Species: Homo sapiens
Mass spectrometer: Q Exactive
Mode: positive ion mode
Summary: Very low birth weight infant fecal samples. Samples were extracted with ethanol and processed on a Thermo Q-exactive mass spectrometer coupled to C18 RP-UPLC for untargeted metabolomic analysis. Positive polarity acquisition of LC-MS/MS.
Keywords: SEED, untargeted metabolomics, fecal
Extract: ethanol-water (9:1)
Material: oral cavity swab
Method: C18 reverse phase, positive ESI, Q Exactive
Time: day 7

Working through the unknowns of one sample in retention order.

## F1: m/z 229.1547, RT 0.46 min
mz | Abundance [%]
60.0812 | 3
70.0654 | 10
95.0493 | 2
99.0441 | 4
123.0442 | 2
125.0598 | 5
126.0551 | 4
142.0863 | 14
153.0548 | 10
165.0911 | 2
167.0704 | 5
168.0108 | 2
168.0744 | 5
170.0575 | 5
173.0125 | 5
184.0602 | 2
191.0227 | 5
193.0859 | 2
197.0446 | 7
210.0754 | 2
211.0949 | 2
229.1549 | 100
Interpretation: C11H21N2O3+; most likely C11H20N2O3 as [M+H]+. No structure assigned. This scan alone may not settle the call.
Peak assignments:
60.0812 C3H10N+
70.0654 C4H8N+
95.0493 C6H7O+
99.0441 C5H7O2+
123.0442 C7H7O2+
125.0598 C7H9O2+
126.0551 C6H8NO2+
142.0863 C7H12NO2+ (C4H9NO lost)
165.0911 C10H13O2+ (CH8N2O lost)
229.1549 precursor

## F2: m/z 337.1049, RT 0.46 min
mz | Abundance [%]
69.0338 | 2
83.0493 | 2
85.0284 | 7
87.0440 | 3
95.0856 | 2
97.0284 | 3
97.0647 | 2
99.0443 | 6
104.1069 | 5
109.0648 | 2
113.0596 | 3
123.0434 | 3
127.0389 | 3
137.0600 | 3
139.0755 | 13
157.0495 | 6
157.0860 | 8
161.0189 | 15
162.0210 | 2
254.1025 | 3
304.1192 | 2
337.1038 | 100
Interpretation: Tentative composition C18H18NaO5+. This scan alone may not settle the call.
Peak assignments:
69.0338 C4H5O+
83.0493 C5H7O+
85.0284 C4H5O2+
87.0440 C4H7O2+
95.0856 C7H11+
97.0284 C5H5O2+
97.0647 C6H9O+
99.0443 C5H7O2+
109.0648 C7H9O+
113.0596 C6H9O2+
123.0434 C7H7O2+
127.0389 C6H7O3+
137.0600 C8H9O2+
139.0755 C8H11O2+
157.0495 C7H9O4+
157.0860 C8H13O3+
337.1038 precursor

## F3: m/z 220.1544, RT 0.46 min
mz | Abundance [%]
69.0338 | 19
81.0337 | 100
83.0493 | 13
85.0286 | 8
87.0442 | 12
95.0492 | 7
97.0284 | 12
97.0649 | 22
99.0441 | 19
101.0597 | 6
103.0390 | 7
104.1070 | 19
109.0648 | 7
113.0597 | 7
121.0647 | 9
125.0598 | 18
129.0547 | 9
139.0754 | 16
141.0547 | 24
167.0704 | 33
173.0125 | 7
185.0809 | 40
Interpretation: Tentative composition C10H22NO4+.
Peak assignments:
69.0338 C4H5O+
81.0337 C5H5O+
83.0493 C5H7O+
85.0286 C4H5O2+
87.0442 C4H7O2+
95.0492 C6H7O+
97.0284 C5H5O2+
97.0649 C6H9O+
99.0441 C5H7O2+
101.0597 C5H9O2+
103.0390 C4H7O3+
109.0648 C7H9O+
113.0597 C6H9O2+
121.0647 C8H9O+ (C2H13NO3 lost)
125.0598 C7H9O2+ (C3H13NO2 lost)
139.0754 C8H11O2+ (C2H11NO2 lost)

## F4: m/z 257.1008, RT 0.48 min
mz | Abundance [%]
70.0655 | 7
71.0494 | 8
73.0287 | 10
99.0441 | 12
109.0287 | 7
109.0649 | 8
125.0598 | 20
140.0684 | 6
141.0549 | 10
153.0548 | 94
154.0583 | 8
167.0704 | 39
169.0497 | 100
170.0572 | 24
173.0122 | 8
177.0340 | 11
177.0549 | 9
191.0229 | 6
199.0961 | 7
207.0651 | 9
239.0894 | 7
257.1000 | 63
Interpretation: Tentative composition C12H17O6+.
Peak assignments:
71.0494 C4H7O+
73.0287 C3H5O2+
99.0441 C5H7O2+
109.0287 C6H5O2+
109.0649 C7H9O+
125.0598 C7H9O2+
141.0549 C7H9O3+
153.0548 C8H9O3+
167.0704 C9H11O3+ (C3H6O3 lost)
169.0497 C8H9O4+ (C4H8O2 lost)
170.0572 C8H10O4+•
177.0549 C10H9O3+ (C2H8O3 lost)
199.0961 C10H15O4+ (C2H2O2 lost)
207.0651 C11H11O4+ (CH6O2 lost)
257.1000 precursor

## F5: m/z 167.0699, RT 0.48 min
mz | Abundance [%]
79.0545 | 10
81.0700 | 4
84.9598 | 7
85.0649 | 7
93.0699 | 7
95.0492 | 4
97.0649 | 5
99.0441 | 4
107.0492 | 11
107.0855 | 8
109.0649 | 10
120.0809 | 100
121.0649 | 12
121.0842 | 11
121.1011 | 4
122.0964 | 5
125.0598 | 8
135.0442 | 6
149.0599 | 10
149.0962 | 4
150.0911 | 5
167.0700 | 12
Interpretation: Losses from the precursor: CH2O2 to 121.0649, C2H4O2 to 107.0492. Low-mass fragments fit 107.0855 C8H11+, 93.0699 C7H9+, 79.0545 C6H7+.

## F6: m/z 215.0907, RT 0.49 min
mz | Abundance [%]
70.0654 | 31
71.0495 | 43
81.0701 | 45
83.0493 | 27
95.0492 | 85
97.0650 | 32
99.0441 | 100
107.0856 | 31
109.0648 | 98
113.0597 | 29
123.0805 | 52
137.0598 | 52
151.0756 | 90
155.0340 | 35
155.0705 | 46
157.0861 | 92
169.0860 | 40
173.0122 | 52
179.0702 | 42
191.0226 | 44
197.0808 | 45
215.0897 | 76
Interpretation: Losses from the precursor: H2O to 197.0808, 2 H2O to 179.0702, C2H4O2 to 155.0705, CH2O2 + H2O to 151.0756. Low-mass fragments fit 107.0856 C8H11+, 81.0701 C6H9+, 71.0495 C4H7O+, 70.0654 C4H8N+. Often a marker: 70.0654 (proline immonium); isomers are possible.

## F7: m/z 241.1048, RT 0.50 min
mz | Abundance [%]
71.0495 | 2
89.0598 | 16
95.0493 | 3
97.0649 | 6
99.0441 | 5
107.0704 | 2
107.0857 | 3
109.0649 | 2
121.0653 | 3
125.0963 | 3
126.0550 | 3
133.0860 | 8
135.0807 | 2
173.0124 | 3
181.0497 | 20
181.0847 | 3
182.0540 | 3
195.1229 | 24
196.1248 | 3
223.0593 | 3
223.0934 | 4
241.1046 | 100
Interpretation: Tentative composition C10H18NaO5+. This ion alone may not settle the call.

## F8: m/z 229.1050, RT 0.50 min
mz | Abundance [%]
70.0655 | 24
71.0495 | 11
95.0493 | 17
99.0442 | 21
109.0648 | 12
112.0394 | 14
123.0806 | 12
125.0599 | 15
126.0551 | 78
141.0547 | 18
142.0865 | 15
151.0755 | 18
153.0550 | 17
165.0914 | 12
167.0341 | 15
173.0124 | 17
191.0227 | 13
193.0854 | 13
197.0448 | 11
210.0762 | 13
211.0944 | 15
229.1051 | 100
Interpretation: Losses from the precursor: H2O to 211.0944. Low-mass fragments fit 153.0550 C8H9O3+, 71.0495 C4H7O+, 70.0655 C4H8N+. Often a marker: 70.0655 (proline immonium); isomers are possible.

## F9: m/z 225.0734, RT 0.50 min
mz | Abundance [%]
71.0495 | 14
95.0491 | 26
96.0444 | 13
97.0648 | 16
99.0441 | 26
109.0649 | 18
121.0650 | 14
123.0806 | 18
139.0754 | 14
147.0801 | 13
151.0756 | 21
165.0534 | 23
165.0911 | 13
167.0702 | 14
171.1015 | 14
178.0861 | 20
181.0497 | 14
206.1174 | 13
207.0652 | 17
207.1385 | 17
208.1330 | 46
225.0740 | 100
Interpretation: C9H14NaO5+; most likely C9H14O5 as [M+Na]+. No structure assigned.
Peak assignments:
71.0495 C4H7O+
95.0491 C6H7O+
97.0648 C6H9O+
99.0441 C5H7O2+
109.0649 C7H9O+
121.0650 C8H9O+
139.0754 C8H11O2+ (CH3NaO3 lost)
151.0756 C9H11O2+ (H3NaO3 lost)
167.0702 C9H11O3+ (H3NaO2 lost)
225.0740 precursor

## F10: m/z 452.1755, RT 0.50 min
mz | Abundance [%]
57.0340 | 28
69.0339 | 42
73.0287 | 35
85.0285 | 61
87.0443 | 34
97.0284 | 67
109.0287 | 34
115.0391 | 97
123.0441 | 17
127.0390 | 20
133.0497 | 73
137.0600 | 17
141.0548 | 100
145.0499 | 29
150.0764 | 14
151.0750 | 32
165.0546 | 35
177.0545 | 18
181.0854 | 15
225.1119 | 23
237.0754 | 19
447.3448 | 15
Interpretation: Tentatively COc1cc(OC2OC(COC3OCC(O)(CO)C3O)C(O)C(O)C2O)ccc1O or a related isomer (C18H26O12, [M+NH4]+).
Chance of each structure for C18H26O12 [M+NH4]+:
COc1cc(OC2OC(COC3OCC(O)(CO)C3O)C(O)C(O)C2O)ccc1O: 0.32
COc1cc(OC2OC(CO)C(O)C(O)C2OC2OCC(O)(CO)C2O)ccc1O: 0.05
not listed: 0.63
Peak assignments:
57.0340 C3H5O+
69.0339 C4H5O+
73.0287 C3H5O2+
85.0285 C4H5O2+
87.0443 C4H7O2+
97.0284 C5H5O2+
109.0287 C6H5O2+
115.0391 C5H7O3+
123.0441 C7H7O2+
127.0390 C6H7O3+
133.0497 C5H9O4+
137.0600 C8H9O2+
141.0548 C7H9O3+
145.0499 C6H9O4+
150.0764 C5H12NO4+
151.0750 C9H11O2+
165.0546 C9H9O3+
177.0545 C10H9O3+
181.0854 C10H13O3+
225.1119 C12H17O4+
237.0754 C12H13O5+

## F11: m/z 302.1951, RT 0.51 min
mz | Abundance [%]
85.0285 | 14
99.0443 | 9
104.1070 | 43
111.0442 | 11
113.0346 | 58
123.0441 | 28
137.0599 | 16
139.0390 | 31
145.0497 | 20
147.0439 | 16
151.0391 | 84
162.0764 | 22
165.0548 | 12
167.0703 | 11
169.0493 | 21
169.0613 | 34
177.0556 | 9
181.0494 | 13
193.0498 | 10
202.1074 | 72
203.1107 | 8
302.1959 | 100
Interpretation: Tentatively CC1(C)CC(OC(=O)CCC(=O)O)CC(C)(C)N1CCO (C15H27NO5, [M+H]+). This scan alone may not settle the call.
Chance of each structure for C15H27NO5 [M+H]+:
CC1(C)CC(OC(=O)CCC(=O)O)CC(C)(C)N1CCO: 0.53
not listed: 0.47
Peak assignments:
85.0285 C4H5O2+
99.0443 C5H7O2+
104.1070 C5H14NO+
111.0442 C6H7O2+
123.0441 C7H7O2+
137.0599 C8H9O2+
139.0390 C7H7O3+
145.0497 C6H9O4+
147.0439 C9H7O2+
151.0391 C8H7O3+
162.0764 C6H12NO4+
165.0548 C9H9O3+
202.1074 C9H16NO4+
302.1959 precursor

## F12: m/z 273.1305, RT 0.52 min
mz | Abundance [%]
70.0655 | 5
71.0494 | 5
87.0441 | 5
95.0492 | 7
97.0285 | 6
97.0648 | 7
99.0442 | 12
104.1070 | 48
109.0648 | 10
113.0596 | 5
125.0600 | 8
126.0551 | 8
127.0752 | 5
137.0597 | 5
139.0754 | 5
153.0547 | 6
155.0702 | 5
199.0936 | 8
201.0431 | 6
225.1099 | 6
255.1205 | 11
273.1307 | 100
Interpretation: Losses from the precursor: H2O to 255.1205. Low-mass fragments fit 104.1070 C5H14NO+, 87.0441 C4H7O2+, 70.0655 C4H8N+. Often a marker: 104.1070 (choline); isomers are possible.

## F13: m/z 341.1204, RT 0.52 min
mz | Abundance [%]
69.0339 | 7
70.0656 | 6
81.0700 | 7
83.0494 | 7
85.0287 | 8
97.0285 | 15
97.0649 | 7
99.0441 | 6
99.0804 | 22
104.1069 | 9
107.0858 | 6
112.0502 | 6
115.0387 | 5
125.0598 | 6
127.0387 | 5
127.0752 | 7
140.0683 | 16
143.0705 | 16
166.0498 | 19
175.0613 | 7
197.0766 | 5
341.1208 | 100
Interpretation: Low-mass fragments fit 115.0387 C5H7O3+, 112.0502 C4H6N3O+, 107.0858 C8H11+, 104.1069 C5H14NO+, 85.0287 C4H5O2+, 81.0700 C6H9+, 70.0656 C4H8N+, 69.0339 C4H5O+. Often a marker: 104.1069 (choline), 70.0656 (proline immonium); isomers are possible. Tentative formulas, best first: C12H17N6O6+, score 0.20.

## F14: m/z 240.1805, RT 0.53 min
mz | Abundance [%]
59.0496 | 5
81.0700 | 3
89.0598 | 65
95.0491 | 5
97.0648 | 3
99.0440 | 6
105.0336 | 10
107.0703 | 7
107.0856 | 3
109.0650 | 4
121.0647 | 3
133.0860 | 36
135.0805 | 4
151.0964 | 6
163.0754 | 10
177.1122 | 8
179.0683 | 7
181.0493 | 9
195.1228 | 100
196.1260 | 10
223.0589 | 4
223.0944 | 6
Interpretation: Tentatively 3,6,9,12-Tetraoxatetradecan-1-ol, CCOCCOCCOCCOCCO (C10H22O5, [M+NH4]+).
Chance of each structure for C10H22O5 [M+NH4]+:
3,6,9,12-Tetraoxatetradecan-1-ol, CCOCCOCCOCCOCCO: 0.70
not listed: 0.30
Peak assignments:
59.0496 C3H7O+
89.0598 C4H9O2+
95.0491 C6H7O+
99.0440 C5H7O2+
107.0703 C4H11O3+
109.0650 C7H9O+
151.0964 C6H15O4+ (C4H11NO lost)
177.1122 C8H17O4+ (C2H9NO lost)
195.1228 C8H19O5+ (C2H7N lost)

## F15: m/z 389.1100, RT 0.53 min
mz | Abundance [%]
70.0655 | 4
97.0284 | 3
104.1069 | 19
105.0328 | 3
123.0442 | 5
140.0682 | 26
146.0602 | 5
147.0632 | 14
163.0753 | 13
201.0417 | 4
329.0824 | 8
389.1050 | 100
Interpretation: Low-mass fragments fit 104.1069 C5H14NO+, 70.0655 C4H8N+. Often a marker: 104.1069 (choline); isomers are possible. Tentative formulas, best first: C17H17N4O7+, score 0.14.

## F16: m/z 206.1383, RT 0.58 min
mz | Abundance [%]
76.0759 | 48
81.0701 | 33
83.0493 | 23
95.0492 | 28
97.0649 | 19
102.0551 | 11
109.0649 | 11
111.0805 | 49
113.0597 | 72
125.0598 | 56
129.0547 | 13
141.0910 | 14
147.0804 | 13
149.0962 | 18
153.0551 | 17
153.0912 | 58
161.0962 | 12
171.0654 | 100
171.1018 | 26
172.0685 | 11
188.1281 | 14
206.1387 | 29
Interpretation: Tentative composition C9H20NO4+.
Peak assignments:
81.0701 C6H9+
83.0493 C5H7O+
95.0492 C6H7O+
97.0649 C6H9O+
109.0649 C7H9O+ (C2H11NO3 lost)
111.0805 C7H11O+ (C2H9NO3 lost)
113.0597 C6H9O2+ (C3H11NO2 lost)
125.0598 C7H9O2+ (C2H11NO2 lost)
129.0547 C6H9O3+ (C3H11NO lost)
141.0910 C8H13O2+ (CH7NO2 lost)
153.0912 C9H13O2+ (2 H2O + NH3 lost)
171.1018 C9H15O3+ (H2O + NH3 lost)
188.1281 C9H18NO3+ (H2O lost)
206.1387 precursor

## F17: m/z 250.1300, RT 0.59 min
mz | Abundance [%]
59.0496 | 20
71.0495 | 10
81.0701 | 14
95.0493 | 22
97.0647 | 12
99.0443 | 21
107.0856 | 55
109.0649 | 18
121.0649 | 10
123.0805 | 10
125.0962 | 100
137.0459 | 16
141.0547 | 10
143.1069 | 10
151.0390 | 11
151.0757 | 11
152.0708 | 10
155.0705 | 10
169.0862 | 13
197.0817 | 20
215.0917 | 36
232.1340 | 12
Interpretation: Tentative composition C10H20NO6+.
Peak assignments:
59.0496 C3H7O+
71.0495 C4H7O+
81.0701 C6H9+
95.0493 C6H7O+
97.0647 C6H9O+
99.0443 C5H7O2+
107.0856 C8H11+
109.0649 C7H9O+
121.0649 C8H9O+
141.0547 C7H9O3+
143.1069 C8H15O2+
151.0390 C8H7O3+ (C2H13NO3 lost)
151.0757 C9H11O2+ (CH9NO4 lost)
152.0708 C8H10NO2+ (C2H10O4 lost)
155.0705 C8H11O3+ (C2H9NO3 lost)
169.0862 C9H13O3+ (CH7NO3 lost)
197.0817 C10H13O4+ (2 H2O + NH3 lost)
215.0917 C10H15O5+ (H2O + NH3 lost)

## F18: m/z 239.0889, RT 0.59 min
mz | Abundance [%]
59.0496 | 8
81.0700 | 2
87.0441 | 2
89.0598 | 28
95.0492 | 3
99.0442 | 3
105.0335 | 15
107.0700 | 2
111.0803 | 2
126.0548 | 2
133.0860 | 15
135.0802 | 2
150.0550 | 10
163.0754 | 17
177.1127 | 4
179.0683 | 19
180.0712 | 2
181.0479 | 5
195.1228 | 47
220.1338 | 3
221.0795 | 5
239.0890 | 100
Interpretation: Tentative composition C10H16NaO5+. This scan alone may not settle the call.
Peak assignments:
59.0496 C3H7O+
81.0700 C6H9+
87.0441 C4H7O2+
89.0598 C4H9O2+
95.0492 C6H7O+
99.0442 C5H7O2+
105.0335 C7H5O+
107.0700 C4H11O3+
111.0803 C7H11O+
163.0754 C10H11O2+ (H5NaO3 lost)
179.0683 C8H12NaO3+ (C2H4O2 lost)
181.0479 C7H10NaO4+ (C3H6O lost)
221.0795 C10H14NaO4+ (H2O lost)
239.0890 precursor

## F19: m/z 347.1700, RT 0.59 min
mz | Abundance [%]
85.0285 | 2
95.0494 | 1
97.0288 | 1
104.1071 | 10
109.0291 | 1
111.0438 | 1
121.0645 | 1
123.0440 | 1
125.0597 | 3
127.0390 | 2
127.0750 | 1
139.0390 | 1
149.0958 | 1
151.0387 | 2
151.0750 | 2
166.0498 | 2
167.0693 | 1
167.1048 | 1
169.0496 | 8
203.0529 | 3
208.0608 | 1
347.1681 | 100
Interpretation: Low-mass fragments fit 109.0291 C6H5O2+, 104.1071 C5H14NO+, 97.0288 C5H5O2+, 85.0285 C4H5O2+. Often a marker: 104.1071 (choline); isomers are possible.

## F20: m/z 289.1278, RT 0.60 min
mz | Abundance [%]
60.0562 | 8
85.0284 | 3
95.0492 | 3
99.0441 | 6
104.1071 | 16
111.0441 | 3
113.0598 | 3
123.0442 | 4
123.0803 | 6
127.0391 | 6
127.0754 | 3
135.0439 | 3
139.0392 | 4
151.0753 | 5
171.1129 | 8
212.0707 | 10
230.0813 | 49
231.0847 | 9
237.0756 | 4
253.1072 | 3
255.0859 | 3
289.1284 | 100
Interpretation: Tentative composition C14H17N4O3+. This scan alone may not settle the call.
Peak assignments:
85.0284 C4H5O2+
95.0492 C6H7O+
99.0441 C5H7O2+
111.0441 C6H7O2+
113.0598 C6H9O2+
123.0442 C7H7O2+
127.0391 C6H7O3+
127.0754 C7H11O2+
135.0439 C8H7O2+
139.0392 C7H7O3+
151.0753 C9H11O2+
212.0707 C13H10NO2+ (CH7N3O lost)
230.0813 C13H12NO3+ (CH5N3 lost)
237.0756 C13H9N4O+ (CH8O2 lost)
253.1072 C14H13N4O+ (2 H2O lost)
255.0859 C13H11N4O2+ (CH6O lost)
289.1284 precursor

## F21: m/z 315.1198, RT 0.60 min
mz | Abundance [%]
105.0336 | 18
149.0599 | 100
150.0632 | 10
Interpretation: Unassigned.

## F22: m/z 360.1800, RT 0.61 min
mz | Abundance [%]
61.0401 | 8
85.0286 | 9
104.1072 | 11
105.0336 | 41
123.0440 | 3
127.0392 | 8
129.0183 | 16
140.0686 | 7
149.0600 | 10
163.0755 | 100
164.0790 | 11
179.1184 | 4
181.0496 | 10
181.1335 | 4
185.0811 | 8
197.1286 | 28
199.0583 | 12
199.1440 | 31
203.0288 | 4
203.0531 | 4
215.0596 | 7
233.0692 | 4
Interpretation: Tentatively Di(propylene glycol) dibenzoate, CC(COCC(C)OC(=O)c1ccccc1)OC(=O)c1ccccc1 or a related isomer (C20H22O5, [M+NH4]+).
Chance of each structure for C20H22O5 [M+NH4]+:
Di(propylene glycol) dibenzoate, CC(COCC(C)OC(=O)c1ccccc1)OC(=O)c1ccccc1: 0.33
2-(2-benzoyloxypropoxy)propyl benzoate, CC(COC(=O)c1ccccc1)OCC(C)OC(=O)c1ccccc1: 0.11
3-(3-benzoyloxypropoxy)propyl benzoate, O=C(OCCCOCCCOC(=O)c1ccccc1)c1ccccc1: 0.08
2-(1-benzoyloxypropan-2-yloxy)propyl benzoate, CC(COC(=O)c1ccccc1)OC(C)COC(=O)c1ccccc1: 0.06
not listed: 0.42
Peak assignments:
85.0286 C4H5O2+
105.0336 C7H5O+
127.0392 C6H7O3+
129.0183 C5H5O4+
149.0600 C9H9O2+
163.0755 C10H11O2+
181.0496 C9H9O4+
185.0811 C9H13O4+
